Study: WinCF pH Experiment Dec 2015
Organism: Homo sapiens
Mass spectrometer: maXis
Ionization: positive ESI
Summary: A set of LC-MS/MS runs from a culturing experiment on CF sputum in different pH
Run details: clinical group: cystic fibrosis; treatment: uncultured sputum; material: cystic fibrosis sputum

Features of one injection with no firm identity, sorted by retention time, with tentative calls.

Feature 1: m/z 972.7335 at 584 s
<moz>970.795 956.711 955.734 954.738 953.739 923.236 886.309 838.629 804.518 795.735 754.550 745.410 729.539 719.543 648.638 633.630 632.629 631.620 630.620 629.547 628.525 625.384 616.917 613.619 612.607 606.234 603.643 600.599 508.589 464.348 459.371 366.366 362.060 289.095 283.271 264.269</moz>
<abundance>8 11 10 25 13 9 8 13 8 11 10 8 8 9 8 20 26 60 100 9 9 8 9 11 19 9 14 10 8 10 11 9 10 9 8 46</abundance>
<assignment>"" "C54H100O13+•" "" "" "" "" "" "" "" "" "" "" "" "" "" "" "C42H82NO2+" "" "C42H80NO2+" "C41H73O4+" "" "" "" "" "C42H78NO+" "" "C42H83O+" "" "" "" "C29H49NO3+•" "" "" "" "" "C18H34N+"</assignment>
Probably Hex2Cer 42:2;O2, C54H101NO13, as [M+H]+.

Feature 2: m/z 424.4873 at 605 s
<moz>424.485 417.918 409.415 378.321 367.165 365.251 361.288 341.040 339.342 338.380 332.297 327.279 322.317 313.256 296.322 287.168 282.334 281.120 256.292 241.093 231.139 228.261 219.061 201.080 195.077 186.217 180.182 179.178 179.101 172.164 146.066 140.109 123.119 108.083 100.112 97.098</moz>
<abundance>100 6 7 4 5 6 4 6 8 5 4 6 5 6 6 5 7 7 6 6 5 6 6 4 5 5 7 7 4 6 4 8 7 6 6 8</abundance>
Tentative composition C29H62N+. This scan alone may not settle the call.

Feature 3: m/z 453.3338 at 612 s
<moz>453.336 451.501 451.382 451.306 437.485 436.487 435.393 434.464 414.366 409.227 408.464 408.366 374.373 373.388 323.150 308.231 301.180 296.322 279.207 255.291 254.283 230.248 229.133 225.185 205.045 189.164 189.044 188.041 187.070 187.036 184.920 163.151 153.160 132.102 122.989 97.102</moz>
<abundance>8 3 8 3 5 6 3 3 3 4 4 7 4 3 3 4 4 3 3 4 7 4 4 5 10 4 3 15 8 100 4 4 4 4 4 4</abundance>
Tentative composition C30H45O3+. Some main peaks are unassigned, so the spectrum may be mixed.

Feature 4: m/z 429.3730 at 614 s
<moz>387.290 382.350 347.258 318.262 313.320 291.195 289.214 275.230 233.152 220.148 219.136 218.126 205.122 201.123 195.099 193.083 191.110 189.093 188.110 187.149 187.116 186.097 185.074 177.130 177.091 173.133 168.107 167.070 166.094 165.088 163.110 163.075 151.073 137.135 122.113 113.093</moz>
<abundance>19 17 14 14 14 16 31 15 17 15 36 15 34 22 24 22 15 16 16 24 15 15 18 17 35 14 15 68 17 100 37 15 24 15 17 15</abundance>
The ion is C29H49O2+. This scan alone may not settle the call. Some main peaks are unassigned, so the spectrum may be mixed.

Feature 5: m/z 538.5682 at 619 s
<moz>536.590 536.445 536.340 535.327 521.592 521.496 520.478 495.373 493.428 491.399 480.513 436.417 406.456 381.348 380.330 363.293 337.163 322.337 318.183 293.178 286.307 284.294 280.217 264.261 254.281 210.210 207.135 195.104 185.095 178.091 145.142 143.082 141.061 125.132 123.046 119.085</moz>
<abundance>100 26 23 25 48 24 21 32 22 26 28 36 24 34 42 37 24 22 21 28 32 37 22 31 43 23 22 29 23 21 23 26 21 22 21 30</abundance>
Fragments with one fitting formula: 125.132 C9H17+, 119.085 C9H11+. No formula scored well. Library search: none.

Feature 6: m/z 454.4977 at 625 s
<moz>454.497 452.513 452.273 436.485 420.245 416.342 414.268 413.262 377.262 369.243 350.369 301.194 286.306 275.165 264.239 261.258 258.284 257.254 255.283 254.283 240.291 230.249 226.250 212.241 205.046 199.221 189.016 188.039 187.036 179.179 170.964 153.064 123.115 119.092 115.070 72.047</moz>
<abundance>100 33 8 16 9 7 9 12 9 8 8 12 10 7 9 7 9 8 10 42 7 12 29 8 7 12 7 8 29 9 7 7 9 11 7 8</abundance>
The ion is C30H64NO+. This scan alone may not settle the call.

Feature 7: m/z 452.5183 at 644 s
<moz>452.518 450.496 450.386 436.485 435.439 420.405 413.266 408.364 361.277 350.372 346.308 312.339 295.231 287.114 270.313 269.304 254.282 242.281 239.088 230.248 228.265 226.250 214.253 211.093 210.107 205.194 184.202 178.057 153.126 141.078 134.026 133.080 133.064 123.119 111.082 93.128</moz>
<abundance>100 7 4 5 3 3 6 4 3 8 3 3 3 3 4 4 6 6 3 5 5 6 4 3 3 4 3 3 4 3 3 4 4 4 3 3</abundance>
Tentative composition C31H66N+. This scan alone may not settle the call.

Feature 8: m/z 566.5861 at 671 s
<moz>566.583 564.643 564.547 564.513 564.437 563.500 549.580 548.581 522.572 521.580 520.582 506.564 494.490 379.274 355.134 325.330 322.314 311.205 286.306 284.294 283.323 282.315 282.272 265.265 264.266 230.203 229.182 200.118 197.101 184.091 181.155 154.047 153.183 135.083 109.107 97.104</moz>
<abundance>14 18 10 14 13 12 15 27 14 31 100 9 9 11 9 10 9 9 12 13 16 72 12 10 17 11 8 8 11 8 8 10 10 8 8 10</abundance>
<assignment>"C37H76NO2+ (precursor)" "" "" "" "" "" "" "" "" "" "C36H74N+" "C35H72N+" "C32H64NO2+" "" "" "" "" "" "" "C18H38NO+" "" "C19H40N+" "" "" "C18H34N+" "" "" "" "" "" "" "" "" "" "" ""</assignment>
Tentative composition C37H76NO2+.

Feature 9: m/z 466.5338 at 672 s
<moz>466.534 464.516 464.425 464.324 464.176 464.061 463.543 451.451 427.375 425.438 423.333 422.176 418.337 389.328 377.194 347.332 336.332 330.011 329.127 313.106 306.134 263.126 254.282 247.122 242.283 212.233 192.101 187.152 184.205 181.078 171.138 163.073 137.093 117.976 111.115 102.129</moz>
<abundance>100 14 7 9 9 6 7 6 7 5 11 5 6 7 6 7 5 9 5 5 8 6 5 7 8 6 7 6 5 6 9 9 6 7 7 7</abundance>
Tentative composition C32H68N+. This scan alone may not settle the call.

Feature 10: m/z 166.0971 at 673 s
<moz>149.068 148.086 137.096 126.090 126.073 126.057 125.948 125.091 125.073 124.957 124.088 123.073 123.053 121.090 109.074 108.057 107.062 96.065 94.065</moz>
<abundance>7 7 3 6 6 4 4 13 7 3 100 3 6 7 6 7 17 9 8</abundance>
Tentative composition C8H12N3O+. This scan alone may not settle the call.

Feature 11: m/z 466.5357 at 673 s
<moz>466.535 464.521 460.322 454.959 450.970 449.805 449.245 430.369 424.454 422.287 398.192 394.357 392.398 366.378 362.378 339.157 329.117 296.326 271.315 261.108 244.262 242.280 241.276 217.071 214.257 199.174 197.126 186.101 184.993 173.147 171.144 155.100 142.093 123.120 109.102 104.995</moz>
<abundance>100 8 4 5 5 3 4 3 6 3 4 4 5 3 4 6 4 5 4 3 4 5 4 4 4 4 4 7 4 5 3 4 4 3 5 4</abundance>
Tentative composition C32H68N+. This scan alone may not settle the call.

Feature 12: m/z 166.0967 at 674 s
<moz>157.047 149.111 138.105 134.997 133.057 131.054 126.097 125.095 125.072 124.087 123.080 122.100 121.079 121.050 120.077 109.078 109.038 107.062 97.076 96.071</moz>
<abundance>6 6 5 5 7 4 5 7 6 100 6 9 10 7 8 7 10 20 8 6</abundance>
<assignment>"" "" "" "" "" "" "" "" "" "C6H10N3+" "" "" "" "" "" "" "" "" "C5H9N2+" ""</assignment>
Ion C8H12N3O+, likely [M+H]+ of C8H11N3O; structure open. This scan alone may not settle the call.

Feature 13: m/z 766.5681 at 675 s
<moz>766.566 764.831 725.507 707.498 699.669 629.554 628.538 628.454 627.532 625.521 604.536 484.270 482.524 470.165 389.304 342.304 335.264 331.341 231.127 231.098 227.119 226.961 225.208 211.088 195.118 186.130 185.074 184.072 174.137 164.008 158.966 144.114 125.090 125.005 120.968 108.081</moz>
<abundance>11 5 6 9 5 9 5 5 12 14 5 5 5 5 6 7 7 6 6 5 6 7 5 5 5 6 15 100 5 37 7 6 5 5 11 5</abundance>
<assignment>"C44H81NO7P+ (precursor)" "" "" "C41H72O7P+" "" "" "" "" "C41H71O4+" "C41H69O4+" "" "" "" "" "C25H41O3+" "" "" "" "" "C7H20O6P+" "" "" "" "" "" "" "" "" "" "" "" "" "" "" "C2H2O4P+" "C7H10N+"</assignment>
Tentative composition C44H81NO7P+. Class: Glycerophospholipids.

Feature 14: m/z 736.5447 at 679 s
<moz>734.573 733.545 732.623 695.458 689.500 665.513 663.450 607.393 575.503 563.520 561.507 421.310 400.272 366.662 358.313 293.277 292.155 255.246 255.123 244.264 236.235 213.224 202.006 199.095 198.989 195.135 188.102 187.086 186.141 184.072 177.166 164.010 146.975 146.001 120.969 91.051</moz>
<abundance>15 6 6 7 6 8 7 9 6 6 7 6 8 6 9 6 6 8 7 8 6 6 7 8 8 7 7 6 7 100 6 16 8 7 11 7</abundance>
<assignment>"" "" "" "" "" "" "" "C31H60O9P+" "C37H67O4+" "" "C33H69O6+" "" "" "" "" "" "C16H22NO4+" "" "C13H19O5+" "C15H34NO+" "C16H30N+" "" "" "C10H15O4+" "" "" "" "" "" "" "" "C4H7NO4P+" "" "" "" ""</assignment>
Tentatively the lipid PS O-33:0 (C39H78NO9P, [M+H]+). This scan alone may not settle the call.

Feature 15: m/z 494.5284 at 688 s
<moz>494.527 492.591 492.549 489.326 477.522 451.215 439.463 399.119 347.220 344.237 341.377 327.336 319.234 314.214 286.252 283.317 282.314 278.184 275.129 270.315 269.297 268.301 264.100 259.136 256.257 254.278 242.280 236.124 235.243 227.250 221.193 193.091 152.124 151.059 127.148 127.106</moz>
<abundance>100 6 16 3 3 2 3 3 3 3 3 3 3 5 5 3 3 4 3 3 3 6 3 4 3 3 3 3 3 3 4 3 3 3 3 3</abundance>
Fragments with one fitting formula: 127.148 C9H19+. No formula scored well. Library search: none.
